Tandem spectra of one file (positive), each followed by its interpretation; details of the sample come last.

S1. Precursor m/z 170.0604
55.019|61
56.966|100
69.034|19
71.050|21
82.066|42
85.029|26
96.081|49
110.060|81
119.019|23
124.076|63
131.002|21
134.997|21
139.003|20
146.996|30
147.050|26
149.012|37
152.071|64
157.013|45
By mass alone: 96.081 C6H10N+. No formula scored well. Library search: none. CE 27.5.

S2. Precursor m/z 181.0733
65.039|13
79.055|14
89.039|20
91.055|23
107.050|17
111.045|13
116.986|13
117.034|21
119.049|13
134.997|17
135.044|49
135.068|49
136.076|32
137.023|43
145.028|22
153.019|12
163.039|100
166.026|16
Losses from the precursor: CH2O2 to 135.068. By mass alone: 136.076 C8H10NO+, 111.045 C6H7O2+, 107.050 C7H7O+, 91.055 C7H7+. Possible markers: 136.076 (tyrosine immonium), 91.055 (benzyl or tropylium). No formula scored well. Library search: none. CE 27.5.

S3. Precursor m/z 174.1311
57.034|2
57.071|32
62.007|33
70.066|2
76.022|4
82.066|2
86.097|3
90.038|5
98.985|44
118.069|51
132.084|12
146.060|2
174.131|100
Ion formula probably C9H20NS+. This spectrum alone may not be enough to confirm it. (p = 0.84). CE 27.5.
Possible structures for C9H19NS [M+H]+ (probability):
- 0.16 N,N-dibutylmethanethioamide, CCCCN(C=S)CCCC
- 0.84 not listed
Peak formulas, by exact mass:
- 174.131 = C9H20NS+ precursor
- 132.084 = C6H14NS+ (loss of C3H6)
- 118.069 = C5H12NS+ (loss of C4H8)
- 90.038 = C3H8NS+ (loss of C6H12)
- 86.097 = C5H12N+ (loss of C4H8S)
- 82.066 = C5H8N+ (loss of C4H12S)
- 76.022 = C2H6NS+ (loss of C7H14)
- 70.066 = C4H8N+ (loss of C5H12S)
- 62.007 = CH4NS+ (loss of C8H16)
- 57.071 = C4H9+ (loss of C5H11NS)

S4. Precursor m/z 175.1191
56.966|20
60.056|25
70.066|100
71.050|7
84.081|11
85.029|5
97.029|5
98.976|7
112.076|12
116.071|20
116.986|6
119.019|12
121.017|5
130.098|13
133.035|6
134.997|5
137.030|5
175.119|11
[M+H]+ of C6H14N4O2, probably Arginine, NC(N)=NCCCC(N)C(=O)O. (p = 0.83). CE 27.5.
Possible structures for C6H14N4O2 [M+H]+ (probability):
- 0.83 Arginine, NC(N)=NCCCC(N)C(=O)O
- 0.17 not listed
Peak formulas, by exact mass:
- 175.119 = C6H15N4O2+ precursor
- 130.098 = C5H12N3O+ (loss of CH3NO)
- 116.071 = C5H10NO2+ (piece *CCCC(N)C(=O)O)
- 85.029 = C4H5O2+ (loss of C2H10N4)
- 84.081 = C5H10N+ (loss of CH5N3O2)
- 71.050 = C4H7O+ (loss of C2H8N4O)
- 70.066 = C4H8N+ (loss of C2H7N3O2)

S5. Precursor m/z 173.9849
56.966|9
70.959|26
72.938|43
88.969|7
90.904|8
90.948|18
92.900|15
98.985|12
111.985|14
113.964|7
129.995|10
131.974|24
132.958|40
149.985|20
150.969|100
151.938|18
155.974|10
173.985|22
Likely inorganic or metal-containing ion. (p = 0.80). CE 27.5.

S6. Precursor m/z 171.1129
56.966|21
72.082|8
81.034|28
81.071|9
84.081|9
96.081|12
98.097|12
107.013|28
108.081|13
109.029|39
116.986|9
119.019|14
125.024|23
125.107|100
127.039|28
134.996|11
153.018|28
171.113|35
Composition C8H15N2O2+; not identified further. CE 27.5.

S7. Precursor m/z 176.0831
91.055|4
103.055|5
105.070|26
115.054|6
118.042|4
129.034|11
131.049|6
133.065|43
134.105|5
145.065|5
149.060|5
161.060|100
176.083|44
By mass alone: 115.054 C9H7+, 105.070 C8H9+, 103.055 C8H7+. No formula scored well. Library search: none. CE 27.5.

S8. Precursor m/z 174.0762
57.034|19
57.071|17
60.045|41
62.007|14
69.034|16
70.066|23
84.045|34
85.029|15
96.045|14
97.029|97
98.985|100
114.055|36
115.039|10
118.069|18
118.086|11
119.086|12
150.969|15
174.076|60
Composition C7H12NO4+; not identified further. (p = 1.00). CE 27.5.
Peak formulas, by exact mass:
- 174.076 = C7H12NO4+ precursor
- 118.086 = C5H12NO2+ (loss of C2O2)
- 115.039 = C5H7O3+ (loss of C2H5NO)
- 114.055 = C5H8NO2+ (loss of C2H4O2)
- 97.029 = C5H5O2+ (loss of C2H7NO2)
- 96.045 = C5H6NO+ (loss of C2H6O3)
- 85.029 = C4H5O2+ (loss of C3H7NO2)
- 84.045 = C4H6NO+ (loss of C3H6O3)
- 70.066 = C4H8N+ (loss of C3H4O4)
- 69.034 = C4H5O+ (loss of C3H7NO3)
- 60.045 = C2H6NO+ (loss of C5H6O3)
- 57.071 = C4H9+ (loss of C3H3NO4)
- 57.034 = C3H5O+ (loss of C4H7NO3)

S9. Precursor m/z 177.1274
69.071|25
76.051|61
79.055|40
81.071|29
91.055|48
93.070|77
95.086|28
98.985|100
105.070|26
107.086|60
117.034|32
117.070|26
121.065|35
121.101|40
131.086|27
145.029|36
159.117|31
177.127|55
Composition C12H17O+; not identified further. (p = 1.00). CE 27.5.
Peak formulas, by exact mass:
- 177.127 = C12H17O+ precursor
- 159.117 = C12H15+ (loss of H2O)
- 131.086 = C10H11+ (loss of C2H6O)
- 121.101 = C9H13+ (loss of C3H4O)
- 121.065 = C8H9O+ (loss of C4H8)
- 117.070 = C9H9+ (loss of C3H8O)
- 107.086 = C8H11+ (loss of C4H6O)
- 105.070 = C8H9+ (loss of C4H8O)
- 95.086 = C7H11+ (loss of C5H6O)
- 93.070 = C7H9+ (loss of C5H8O)
- 91.055 = C7H7+ (loss of C5H10O)
- 81.071 = C6H9+ (loss of C6H8O)
- 79.055 = C6H7+ (loss of C6H10O)
- 69.071 = C5H9+ (loss of C7H8O)

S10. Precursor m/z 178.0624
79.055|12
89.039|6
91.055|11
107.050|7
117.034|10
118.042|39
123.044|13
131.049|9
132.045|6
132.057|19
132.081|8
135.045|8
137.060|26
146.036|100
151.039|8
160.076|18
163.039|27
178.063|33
Likely calcium adduct ion: CaC4H14N2O3+. (p = 0.66). CE 27.5.

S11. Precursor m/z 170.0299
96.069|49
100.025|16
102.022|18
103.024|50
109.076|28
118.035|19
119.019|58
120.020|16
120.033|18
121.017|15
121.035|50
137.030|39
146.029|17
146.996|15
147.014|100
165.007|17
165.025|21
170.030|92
No formula scored well. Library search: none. CE 27.5.

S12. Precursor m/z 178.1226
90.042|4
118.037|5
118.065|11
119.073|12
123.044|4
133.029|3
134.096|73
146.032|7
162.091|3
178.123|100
C11H16NO+; most likely C11H15NO as [M+H]+. No structure assigned. (p = 0.74). CE 27.5.
Peak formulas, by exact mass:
- 178.123 = C11H16NO+ precursor
- 162.091 = C10H12NO+ (loss of CH4)
- 134.096 = C9H12N+ (loss of C2H4O)
- 119.073 = C8H9N+•
- 118.065 = C8H8N+ (loss of C3H8O)

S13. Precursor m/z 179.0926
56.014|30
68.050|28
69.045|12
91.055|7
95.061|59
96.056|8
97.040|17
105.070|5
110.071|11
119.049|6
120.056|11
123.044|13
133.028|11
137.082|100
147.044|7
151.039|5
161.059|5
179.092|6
C8H11N4O+; most likely C8H10N4O as [M+H]+. No structure assigned. Class: Azoles. (p = 0.87). CE 27.5.
Possible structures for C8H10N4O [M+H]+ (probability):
- 0.11 5-methyl-3-[(4-methylpyrazol-1-yl)methyl]-1,2,4-oxadiazole, Cc1cnn(Cc2noc(C)n2)c1
- 0.05 5-methyl-3-[(5-methylpyrazol-1-yl)methyl]-1,2,4-oxadiazole, Cc1nc(Cn2nccc2C)no1
- 0.04 5-methyl-3-[(3-methylpyrazol-1-yl)methyl]-1,2,4-oxadiazole, Cc1ccn(Cc2noc(C)n2)n1
- 0.80 not listed
Peak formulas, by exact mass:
- 179.092 = C8H11N4O+ precursor
- 137.082 = C6H9N4+ (loss of C2H2O)
- 120.056 = C6H6N3+ (loss of C2H5NO)
- 110.071 = C5H8N3+ (loss of C3H3NO)
- 97.040 = C4H5N2O+ (loss of C4H6N2)
- 96.056 = C4H6N3+ (loss of C4H5NO)
- 95.061 = C5H7N2+ (loss of C3H4N2O)
- 69.045 = C3H5N2+ (loss of C5H6N2O)
- 68.050 = C4H6N+ (loss of C4H5N3O)
- 56.014 = C2H2NO+ (loss of C6H9N3)

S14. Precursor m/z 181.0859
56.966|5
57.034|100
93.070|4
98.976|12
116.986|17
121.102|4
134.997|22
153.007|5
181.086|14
C10H13O3+; most likely C10H12O3 as [M+H]+. No structure assigned. (p = 0.77). CE 27.5.
Peak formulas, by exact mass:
- 181.086 = C10H13O3+ precursor
- 93.070 = C7H9+ (loss of C3H4O3)
- 57.034 = C3H5O+ (loss of C7H8O2)

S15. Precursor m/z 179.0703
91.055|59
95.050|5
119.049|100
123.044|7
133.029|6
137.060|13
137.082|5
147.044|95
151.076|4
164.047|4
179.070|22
[M+H]+ of C10H10O3; best candidate, uncertain: Methyl 4-hydroxycinnamate, COC(=O)C=Cc1ccc(O)cc1. (p = 0.67). CE 27.5.
Possible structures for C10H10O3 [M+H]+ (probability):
- 0.67 Methyl 4-hydroxycinnamate, COC(=O)C=Cc1ccc(O)cc1
- 0.33 not listed
Peak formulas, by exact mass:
- 179.070 = C10H11O3+ precursor
- 151.076 = C9H11O2+ (loss of CO)
- 147.044 = C9H7O2+ (loss of CH4O)
- 137.060 = C8H9O2+ (loss of C2H2O)
- 133.029 = C8H5O2+ (loss of C2H6O)
- 123.044 = C7H7O2+ (loss of C3H4O)
- 119.049 = C8H7O+ (loss of C2H4O2)
- 95.050 = C6H7O+ (loss of C4H4O2)
- 91.055 = C7H7+ (loss of C3H4O3)

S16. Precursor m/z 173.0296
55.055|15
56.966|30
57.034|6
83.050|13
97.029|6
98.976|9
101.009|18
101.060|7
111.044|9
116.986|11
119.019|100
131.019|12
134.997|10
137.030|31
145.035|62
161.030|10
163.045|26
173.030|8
Losses from the precursor: CO to 145.035, C2H2O to 131.019. No formula scored well. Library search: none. CE 27.5.

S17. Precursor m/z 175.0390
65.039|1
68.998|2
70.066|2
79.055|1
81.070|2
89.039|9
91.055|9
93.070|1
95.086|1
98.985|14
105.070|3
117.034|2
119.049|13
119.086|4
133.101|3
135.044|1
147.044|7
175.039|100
Losses from the precursor: CO to 147.044, C3H2O3 to 89.039. By mass alone: 91.055 C7H7+, 89.039 C7H5+. Possible markers: 91.055 (benzyl or tropylium). No formula scored well. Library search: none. CE 27.5.

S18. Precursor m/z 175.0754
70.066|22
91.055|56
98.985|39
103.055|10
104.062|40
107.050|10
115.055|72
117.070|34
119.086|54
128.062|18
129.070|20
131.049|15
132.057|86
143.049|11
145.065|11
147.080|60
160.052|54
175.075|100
Losses from the precursor: CO to 147.080, CH2O to 145.065, CH2O2 to 129.070, C2H4O2 to 115.055. By mass alone: 129.070 C10H9+, 119.086 C9H11+, 117.070 C9H9+, 115.055 C9H7+, 107.050 C7H7O+, 103.055 C8H7+. No formula scored well. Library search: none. CE 27.5.

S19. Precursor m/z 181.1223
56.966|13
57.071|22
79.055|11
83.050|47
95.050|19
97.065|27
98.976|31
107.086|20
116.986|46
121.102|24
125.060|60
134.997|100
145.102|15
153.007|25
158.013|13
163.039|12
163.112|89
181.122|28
C11H17O2+; most likely C11H16O2 as [M+H]+. No structure assigned. (p = 0.94). CE 27.5.
Peak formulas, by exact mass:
- 181.122 = C11H17O2+ precursor
- 163.112 = C11H15O+ (loss of H2O)
- 145.102 = C11H13+ (loss of 2 H2O)
- 125.060 = C7H9O2+ (loss of C4H8)
- 121.102 = C9H13+ (loss of C2H4O2)
- 107.086 = C8H11+ (loss of C3H6O2)
- 97.065 = C6H9O+ (loss of C5H8O)
- 95.050 = C6H7O+ (loss of C5H10O)
- 83.050 = C5H7O+ (loss of C6H10O)
- 79.055 = C6H7+ (loss of C5H10O2)
- 57.071 = C4H9+ (loss of C7H8O2)

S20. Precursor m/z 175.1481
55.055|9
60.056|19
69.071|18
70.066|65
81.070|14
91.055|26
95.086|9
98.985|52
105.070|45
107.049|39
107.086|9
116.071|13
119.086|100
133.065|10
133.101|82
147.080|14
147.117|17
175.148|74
Losses from the precursor: C2H4 to 147.117, C3H6 to 133.101, C4H8 to 119.086. By mass alone: 147.117 C11H15+, 133.101 C10H13+, 119.086 C9H11+, 107.086 C8H11+, 105.070 C8H9+, 91.055 C7H7+. Possible markers: 91.055 (benzyl or tropylium). No formula scored well. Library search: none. CE 27.5.

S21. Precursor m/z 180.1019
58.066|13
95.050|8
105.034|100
C10H14NO2+; most likely C10H13NO2 as [M+H]+. No structure assigned. (p = 0.85). CE 27.5.
Possible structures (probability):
- 0.06 Benzoylacetone, CC(=O)CC(=O)c1ccccc1 as [M+NH4]+
- 0.05 N-(3-hydroxypropyl)benzamide, O=C(NCCCO)c1ccccc1 as [M+H]+
- 0.03 N-(2-hydroxypropyl)benzamide, CC(O)CN=C(O)c1ccccc1 as [M+H]+
- 0.86 not listed
Peak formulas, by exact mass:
- 105.034 = C7H5O+ (loss of C3H9NO)
- 95.050 = C6H7O+ (loss of C4H7NO)
- 58.066 = C3H8N+ (loss of C7H6O2)

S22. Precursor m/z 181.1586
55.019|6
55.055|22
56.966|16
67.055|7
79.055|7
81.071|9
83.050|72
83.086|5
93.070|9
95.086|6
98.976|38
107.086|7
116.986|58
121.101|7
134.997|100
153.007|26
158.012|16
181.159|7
Composition C12H21O+; not identified further. Much of the strong signal is not assigned to this ion. CE 27.5.

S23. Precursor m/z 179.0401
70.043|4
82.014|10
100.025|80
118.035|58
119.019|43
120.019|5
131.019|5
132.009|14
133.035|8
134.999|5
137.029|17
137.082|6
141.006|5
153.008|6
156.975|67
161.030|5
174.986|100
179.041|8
Losses from the precursor: C2H2O to 137.029, C2H4O2 to 119.019. No formula scored well. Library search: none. CE 27.5.

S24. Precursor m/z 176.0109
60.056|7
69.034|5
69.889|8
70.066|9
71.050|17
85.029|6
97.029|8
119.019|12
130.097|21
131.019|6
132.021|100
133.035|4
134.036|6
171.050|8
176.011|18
Losses from the precursor: CO2 to 132.021. No formula scored well. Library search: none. CE 27.5.

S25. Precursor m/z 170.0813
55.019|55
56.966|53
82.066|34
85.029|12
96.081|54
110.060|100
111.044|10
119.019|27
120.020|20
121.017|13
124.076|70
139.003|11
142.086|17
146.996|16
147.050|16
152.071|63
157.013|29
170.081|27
C8H12NO3+; most likely C8H11NO3 as [M+H]+. No structure assigned. (p = 0.83). CE 27.5.
Peak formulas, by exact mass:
- 170.081 = C8H12NO3+ precursor
- 152.071 = C8H10NO2+ (loss of H2O)
- 142.086 = C7H12NO2+ (loss of CO)
- 124.076 = C7H10NO+ (loss of CH2O2)
- 120.020 = C7H4O2+•
- 111.044 = C6H7O2+ (loss of C2H5NO)
- 110.060 = C6H8NO+ (loss of C2H4O2)
- 96.081 = C6H10N+ (loss of C2H2O3)
- 85.029 = C4H5O2+ (loss of C4H7NO)
- 82.066 = C5H8N+ (loss of C3H4O3)
- 55.019 = C3H3O+ (loss of C5H9NO2)

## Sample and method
Species named by the depositors: Indigofera bungeana
Acquired on: Q Exactive
Study: Reference metabolome of Indigofera bungeana, several tissues, redundant spectra removed
